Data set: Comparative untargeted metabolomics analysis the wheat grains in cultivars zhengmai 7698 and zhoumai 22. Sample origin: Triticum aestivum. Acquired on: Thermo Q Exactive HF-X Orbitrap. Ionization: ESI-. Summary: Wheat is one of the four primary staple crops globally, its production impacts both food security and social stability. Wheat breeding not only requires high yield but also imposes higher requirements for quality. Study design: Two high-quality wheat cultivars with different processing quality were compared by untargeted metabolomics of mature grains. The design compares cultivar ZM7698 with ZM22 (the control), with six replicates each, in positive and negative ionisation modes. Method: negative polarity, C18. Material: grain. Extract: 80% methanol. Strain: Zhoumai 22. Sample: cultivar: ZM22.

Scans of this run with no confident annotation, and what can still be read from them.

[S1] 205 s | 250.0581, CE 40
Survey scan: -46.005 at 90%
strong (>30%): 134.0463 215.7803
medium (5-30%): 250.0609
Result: Ion formula probably C9H8N5O4-. This scan alone may not settle the call.

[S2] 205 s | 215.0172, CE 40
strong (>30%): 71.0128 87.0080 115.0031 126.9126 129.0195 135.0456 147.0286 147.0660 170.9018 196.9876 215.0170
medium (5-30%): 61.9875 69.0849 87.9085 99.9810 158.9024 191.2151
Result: No confident match or formula. The spectrum may be mixed.

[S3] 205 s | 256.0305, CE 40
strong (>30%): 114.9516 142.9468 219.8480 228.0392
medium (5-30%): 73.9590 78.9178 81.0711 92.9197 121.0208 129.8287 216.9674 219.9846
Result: Likely inorganic or metal-containing ion. The spectrum may be mixed.

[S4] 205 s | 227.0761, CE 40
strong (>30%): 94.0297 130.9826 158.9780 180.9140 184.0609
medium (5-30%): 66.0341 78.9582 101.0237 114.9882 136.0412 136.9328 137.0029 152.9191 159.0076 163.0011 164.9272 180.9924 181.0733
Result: No annotation. The spectrum may be mixed.

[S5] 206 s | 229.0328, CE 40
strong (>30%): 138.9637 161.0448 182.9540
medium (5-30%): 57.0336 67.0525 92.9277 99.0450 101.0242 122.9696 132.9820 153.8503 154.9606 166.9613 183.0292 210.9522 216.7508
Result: Likely inorganic or metal-containing ion. The spectrum may be mixed.

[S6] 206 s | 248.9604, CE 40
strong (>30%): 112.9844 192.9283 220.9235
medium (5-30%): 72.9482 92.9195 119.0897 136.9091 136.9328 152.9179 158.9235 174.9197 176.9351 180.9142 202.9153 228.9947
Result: Likely inorganic or metal-containing ion. The spectrum may be mixed.

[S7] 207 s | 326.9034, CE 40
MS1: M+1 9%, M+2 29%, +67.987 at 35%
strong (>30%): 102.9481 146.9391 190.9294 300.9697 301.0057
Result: Likely inorganic or metal-containing ion.

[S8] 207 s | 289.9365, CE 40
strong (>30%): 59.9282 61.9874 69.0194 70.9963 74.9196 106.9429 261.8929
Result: Likely inorganic or metal-containing ion. The spectrum may be mixed.

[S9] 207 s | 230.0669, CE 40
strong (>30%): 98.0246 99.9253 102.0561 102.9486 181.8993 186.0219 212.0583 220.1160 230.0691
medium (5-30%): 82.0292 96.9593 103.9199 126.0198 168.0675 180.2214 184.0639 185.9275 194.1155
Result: Mass differences fit C5H8O4 to 98.0246. The spectrum may be mixed.

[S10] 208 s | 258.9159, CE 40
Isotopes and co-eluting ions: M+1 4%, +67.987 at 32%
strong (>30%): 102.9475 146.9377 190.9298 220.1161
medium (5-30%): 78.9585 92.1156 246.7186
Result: Likely inorganic or metal-containing ion.

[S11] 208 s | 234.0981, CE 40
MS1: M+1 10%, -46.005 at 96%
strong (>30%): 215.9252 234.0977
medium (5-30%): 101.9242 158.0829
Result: Ion formula probably C9H16NO6-. This scan alone may not settle the call. Some main peaks are unassigned, so the spectrum may be mixed.

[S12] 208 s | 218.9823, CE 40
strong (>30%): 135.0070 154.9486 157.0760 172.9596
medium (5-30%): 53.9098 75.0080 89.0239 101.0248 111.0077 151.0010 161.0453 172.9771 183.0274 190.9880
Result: No annotation. The spectrum may be mixed.

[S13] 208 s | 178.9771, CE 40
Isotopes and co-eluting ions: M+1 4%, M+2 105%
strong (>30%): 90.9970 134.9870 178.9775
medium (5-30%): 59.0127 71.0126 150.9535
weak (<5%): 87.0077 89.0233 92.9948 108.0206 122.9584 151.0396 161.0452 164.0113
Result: Likely inorganic or metal-containing ion. This scan alone may not settle the call.

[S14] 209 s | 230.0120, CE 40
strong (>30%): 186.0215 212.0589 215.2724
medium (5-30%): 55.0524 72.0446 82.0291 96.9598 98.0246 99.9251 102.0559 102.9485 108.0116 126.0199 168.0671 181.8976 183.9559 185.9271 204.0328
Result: Likely inorganic or metal-containing ion. This scan alone may not settle the call. The spectrum may be mixed.

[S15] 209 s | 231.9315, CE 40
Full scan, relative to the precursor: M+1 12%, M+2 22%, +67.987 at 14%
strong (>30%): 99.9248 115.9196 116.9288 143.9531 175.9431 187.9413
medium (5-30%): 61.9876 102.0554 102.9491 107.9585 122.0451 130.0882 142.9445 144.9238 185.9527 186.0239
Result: Likely inorganic or metal-containing ion.

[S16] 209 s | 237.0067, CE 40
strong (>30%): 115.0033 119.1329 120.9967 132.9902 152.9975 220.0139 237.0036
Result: The ion is C7H9O7S-. This scan alone may not settle the call. The spectrum may be mixed.

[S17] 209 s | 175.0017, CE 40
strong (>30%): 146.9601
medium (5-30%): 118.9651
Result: Likely inorganic or metal-containing ion. The spectrum may be mixed.

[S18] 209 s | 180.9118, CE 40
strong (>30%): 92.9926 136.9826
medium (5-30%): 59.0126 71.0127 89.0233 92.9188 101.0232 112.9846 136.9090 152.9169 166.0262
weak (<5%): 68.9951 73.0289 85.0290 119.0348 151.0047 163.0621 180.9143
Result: No annotation. The spectrum may be mixed.

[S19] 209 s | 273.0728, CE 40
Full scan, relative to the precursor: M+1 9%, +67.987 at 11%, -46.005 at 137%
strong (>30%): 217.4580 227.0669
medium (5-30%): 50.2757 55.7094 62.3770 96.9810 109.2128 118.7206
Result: The ion is C10H13N2O7-. This scan alone may not settle the call. Some main peaks are unassigned, so the spectrum may be mixed.

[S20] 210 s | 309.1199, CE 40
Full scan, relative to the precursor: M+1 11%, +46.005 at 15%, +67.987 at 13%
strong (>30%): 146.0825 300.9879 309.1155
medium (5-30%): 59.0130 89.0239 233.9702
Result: Ion formula probably C12H21O9-. This scan alone may not settle the call.

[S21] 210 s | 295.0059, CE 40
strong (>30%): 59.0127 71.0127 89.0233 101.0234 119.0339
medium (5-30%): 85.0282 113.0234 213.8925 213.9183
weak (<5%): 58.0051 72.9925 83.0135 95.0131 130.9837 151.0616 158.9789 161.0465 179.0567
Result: Not annotated. The spectrum may be mixed.

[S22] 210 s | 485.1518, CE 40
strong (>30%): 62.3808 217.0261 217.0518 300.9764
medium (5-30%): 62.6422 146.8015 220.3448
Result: Ion formula probably C18H29O15-. This scan alone may not settle the call. Some main peaks are unassigned, so the spectrum may be mixed.

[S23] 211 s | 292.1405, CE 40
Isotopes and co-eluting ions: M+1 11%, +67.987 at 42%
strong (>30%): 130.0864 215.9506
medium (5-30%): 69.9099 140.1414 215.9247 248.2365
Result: Ion formula probably C12H22NO7-. Some main peaks are unassigned, so the spectrum may be mixed.

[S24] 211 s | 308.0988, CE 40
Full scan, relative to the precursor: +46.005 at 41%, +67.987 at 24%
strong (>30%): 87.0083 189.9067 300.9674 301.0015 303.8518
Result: C11H18NO9-; most likely C11H19NO9 as [M-H]-. No structure assigned. Some main peaks are unassigned, so the spectrum may be mixed.

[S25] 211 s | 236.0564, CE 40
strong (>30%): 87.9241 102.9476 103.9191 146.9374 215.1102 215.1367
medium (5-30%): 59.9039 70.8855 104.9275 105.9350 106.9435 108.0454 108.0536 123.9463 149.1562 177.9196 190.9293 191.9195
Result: Likely inorganic or metal-containing ion. The spectrum may be mixed.
